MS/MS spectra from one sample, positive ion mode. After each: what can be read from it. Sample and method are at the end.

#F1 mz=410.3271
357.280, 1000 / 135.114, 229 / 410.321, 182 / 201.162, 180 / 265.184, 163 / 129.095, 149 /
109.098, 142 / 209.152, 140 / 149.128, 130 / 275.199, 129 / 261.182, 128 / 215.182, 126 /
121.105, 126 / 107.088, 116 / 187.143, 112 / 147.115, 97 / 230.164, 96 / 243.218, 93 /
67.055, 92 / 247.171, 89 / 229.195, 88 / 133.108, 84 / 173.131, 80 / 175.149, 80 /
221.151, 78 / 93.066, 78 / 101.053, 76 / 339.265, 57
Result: Ion formula C24H44NO4+; adduct and structure open. Some main peaks are unassigned, so the spectrum may be mixed. RT = 1.2 min

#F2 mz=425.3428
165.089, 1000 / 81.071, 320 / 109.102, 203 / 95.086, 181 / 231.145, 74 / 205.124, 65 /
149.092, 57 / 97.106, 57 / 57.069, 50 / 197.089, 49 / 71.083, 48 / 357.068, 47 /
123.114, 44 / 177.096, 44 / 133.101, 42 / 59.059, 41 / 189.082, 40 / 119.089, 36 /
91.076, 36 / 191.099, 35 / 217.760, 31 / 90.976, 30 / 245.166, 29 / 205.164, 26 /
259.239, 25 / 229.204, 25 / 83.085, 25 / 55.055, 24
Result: Tentative composition C29H45O2+. This scan alone may not settle the call. Some main peaks are unassigned, so the spectrum may be mixed. RT = 1.3 min

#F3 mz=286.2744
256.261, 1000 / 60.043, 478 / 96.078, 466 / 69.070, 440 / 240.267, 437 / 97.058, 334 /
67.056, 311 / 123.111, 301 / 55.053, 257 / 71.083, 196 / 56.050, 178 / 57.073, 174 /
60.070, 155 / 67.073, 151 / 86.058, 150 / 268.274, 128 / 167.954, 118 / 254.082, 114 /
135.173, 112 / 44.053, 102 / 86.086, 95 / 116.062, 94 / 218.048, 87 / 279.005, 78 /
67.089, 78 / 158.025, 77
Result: C17H36NO2+; most likely C17H35NO2 as [M+H]+. No structure assigned. Some main peaks are unassigned, so the spectrum may be mixed. RT = 1.3 min

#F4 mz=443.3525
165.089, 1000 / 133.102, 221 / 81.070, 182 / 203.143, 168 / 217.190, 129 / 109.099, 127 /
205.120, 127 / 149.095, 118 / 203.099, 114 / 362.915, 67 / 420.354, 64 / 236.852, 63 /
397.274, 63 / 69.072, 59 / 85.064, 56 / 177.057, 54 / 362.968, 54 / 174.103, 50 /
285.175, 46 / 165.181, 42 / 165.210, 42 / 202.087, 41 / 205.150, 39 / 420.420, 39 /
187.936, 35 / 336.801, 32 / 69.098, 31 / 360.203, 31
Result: Ion formula C29H47O3+; adduct and structure open. Some main peaks are unassigned, so the spectrum may be mixed. RT = 1.4 min

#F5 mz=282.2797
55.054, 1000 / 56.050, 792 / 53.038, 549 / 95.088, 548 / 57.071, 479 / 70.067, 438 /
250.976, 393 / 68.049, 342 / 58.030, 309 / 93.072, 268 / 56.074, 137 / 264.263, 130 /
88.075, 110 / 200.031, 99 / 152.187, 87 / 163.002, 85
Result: Formula candidates: C18H36NO+ (46% of fragment height). If C18H36NO+: assigned ions: 88.075 C4H10NO+, 68.049 C4H6N+, 58.030 C2H4NO+, 56.050 C3H6N+, 55.054 C4H7+, 53.038 C4H5+. RT = 1.4 min

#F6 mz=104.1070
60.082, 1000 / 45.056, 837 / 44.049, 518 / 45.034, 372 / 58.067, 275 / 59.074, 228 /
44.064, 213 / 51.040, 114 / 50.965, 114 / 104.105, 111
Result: Ion formula C5H14NO+; adduct and structure open. This scan alone may not settle the call. RT = 1.5 min

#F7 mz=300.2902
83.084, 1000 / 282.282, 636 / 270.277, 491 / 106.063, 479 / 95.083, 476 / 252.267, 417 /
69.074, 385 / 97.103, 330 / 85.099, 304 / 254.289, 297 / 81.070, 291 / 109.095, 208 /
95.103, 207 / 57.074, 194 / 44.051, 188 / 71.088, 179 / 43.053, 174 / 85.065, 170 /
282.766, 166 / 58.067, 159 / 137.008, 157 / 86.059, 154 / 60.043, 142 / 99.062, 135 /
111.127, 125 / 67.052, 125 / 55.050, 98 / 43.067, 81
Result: Ion formula C18H38NO2+; adduct and structure open. Some main peaks are unassigned, so the spectrum may be mixed. RT = 1.6 min

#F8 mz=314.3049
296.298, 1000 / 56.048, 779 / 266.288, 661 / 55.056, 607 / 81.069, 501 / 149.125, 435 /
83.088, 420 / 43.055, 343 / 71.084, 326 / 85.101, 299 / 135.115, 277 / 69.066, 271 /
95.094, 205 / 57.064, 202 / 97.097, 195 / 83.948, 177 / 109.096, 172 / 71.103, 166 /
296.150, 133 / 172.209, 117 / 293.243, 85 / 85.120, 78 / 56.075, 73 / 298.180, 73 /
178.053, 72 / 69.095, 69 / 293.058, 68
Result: Ion formula C19H40NO2+; adduct and structure open. Some main peaks are unassigned, so the spectrum may be mixed. RT = 1.6 min

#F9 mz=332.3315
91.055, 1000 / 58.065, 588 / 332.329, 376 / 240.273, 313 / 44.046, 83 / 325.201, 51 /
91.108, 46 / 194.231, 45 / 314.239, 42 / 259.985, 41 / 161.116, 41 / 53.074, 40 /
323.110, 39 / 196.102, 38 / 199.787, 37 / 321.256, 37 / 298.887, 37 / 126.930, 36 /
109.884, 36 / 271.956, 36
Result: Tentative composition C23H42N+. This scan alone may not settle the call. RT = 1.8 min

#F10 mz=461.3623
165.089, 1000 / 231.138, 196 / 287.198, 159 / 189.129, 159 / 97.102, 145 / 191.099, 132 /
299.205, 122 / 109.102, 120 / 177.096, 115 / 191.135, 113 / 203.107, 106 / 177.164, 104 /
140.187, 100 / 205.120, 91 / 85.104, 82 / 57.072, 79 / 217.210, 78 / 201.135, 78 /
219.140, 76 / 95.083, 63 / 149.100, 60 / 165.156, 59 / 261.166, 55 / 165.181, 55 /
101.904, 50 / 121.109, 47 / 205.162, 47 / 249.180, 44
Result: C29H49O4+; most likely C29H48O4 as [M+H]+. No structure assigned. Some main peaks are unassigned, so the spectrum may be mixed. RT = 1.8 min

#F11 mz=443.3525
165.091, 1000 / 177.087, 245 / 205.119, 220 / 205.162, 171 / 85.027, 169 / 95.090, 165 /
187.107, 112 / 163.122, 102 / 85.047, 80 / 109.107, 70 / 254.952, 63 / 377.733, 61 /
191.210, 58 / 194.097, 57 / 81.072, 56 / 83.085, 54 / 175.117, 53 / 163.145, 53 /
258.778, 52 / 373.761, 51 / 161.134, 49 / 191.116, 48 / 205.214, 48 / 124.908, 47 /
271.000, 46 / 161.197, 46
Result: Ion formula C29H47O3+; adduct and structure open. Some main peaks are unassigned, so the spectrum may be mixed. RT = 1.8 min

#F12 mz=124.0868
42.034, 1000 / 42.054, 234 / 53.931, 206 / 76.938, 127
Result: C6H10N3+; most likely C6H9N3 as [M+H]+. No structure assigned. Estimated probability 0.77. RT = 1.9 min.
Structure candidates for C6H9N3 [M+H]+, most likely first: benzene-1,3,5-triamine, Nc1cc(N)cc(N)c1 0.33 | benzene-1,2,4-triamine, Nc1ccc(N)c(N)c1 0.05 | 3,3'-Iminobispropanenitrile, N#CCCNCCC#N 0.04 | 2-amino-4,6-dimethylpyrimidine, Cc1cc(C)nc(N)n1 0.03 | other 0.55
Peaks: 42.034 C2H4N+

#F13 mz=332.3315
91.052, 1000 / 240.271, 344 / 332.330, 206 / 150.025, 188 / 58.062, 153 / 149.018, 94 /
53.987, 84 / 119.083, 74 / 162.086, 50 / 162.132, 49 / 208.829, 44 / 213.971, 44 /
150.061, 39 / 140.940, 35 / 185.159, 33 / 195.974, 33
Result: Tentative composition C23H42N+. This scan alone may not settle the call. Some main peaks are unassigned, so the spectrum may be mixed. RT = 1.9 min

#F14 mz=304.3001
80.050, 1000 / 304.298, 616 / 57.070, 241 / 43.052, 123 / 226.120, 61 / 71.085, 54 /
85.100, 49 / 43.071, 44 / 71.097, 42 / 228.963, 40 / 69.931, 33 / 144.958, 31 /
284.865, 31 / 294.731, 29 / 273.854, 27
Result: Ion formula C21H38N+; adduct and structure open. Class: Pyridines and derivatives. This scan alone may not settle the call. Estimated probability 0.94. RT = 2.2 min.
Peaks: 57.070 C4H9+ | 71.085 C5H11+ | 80.050 C5H6N+ | 304.298 C21H38N+ precursor

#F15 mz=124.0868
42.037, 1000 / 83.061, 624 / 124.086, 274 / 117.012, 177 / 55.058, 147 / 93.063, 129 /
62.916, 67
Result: Tentative composition C6H10N3+. Some main peaks are unassigned, so the spectrum may be mixed. RT = 2.2 min

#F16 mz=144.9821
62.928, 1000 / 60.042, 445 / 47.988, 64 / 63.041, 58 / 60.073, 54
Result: Tentative composition C2H7ClO3P+. Some main peaks are unassigned, so the spectrum may be mixed. RT = 2.3 min

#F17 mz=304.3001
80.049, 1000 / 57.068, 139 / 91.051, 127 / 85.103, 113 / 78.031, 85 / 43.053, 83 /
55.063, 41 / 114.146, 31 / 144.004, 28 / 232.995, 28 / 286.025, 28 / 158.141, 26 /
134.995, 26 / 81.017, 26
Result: [M]+ of C21H38N; a weak lead is Cetylpyridinium, CCCCCCCCCCCCCCCC[n+]1ccccc1 or something close to it. Class: Pyridines and derivatives. This scan alone may not settle the call. Estimated probability 0.62. RT = 2.3 min.
Structure candidates for C21H38N [M]+, most likely first: Cetylpyridinium, CCCCCCCCCCCCCCCC[n+]1ccccc1 0.44 | 1-[(4S)-4-methylpentadecyl]pyridin-1-ium, CCCCCCCCCCCC(C)CCC[n+]1ccccc1 0.08 | 1-(3-methylpentadecyl)pyridin-1-ium, CCCCCCCCCCCCC(C)CC[n+]1ccccc1 0.03 | other 0.45
Peaks: 43.053 C3H7+ | 80.049 C5H6N+

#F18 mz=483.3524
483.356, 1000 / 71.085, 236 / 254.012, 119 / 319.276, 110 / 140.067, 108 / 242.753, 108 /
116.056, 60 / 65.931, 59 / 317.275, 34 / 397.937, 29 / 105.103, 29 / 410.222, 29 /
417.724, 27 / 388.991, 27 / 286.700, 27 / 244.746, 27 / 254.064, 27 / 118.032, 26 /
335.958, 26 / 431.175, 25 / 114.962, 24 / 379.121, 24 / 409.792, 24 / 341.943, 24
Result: Low-mass fragments fit 105.103 C4H13N2O+, 71.085 C5H11+. RT = 2.5 min

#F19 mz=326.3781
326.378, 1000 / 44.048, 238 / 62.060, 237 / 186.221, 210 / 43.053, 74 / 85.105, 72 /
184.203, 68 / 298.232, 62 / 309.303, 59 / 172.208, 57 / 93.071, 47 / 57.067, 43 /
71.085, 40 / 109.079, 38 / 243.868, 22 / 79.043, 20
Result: Tentative composition C22H48N+. This scan alone may not settle the call. RT = 2.5 min

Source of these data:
Species: Canis lupus familiaris
This injection: method: LC-QTOF CSH column, positive mode, MS/MS; material: colon contents (pooled)
Project: Metabolomics Workbench ST000328 - GNPS - Primary metabolites at different points along dog gastrointestinal tract (CSH chromatography)
Accession: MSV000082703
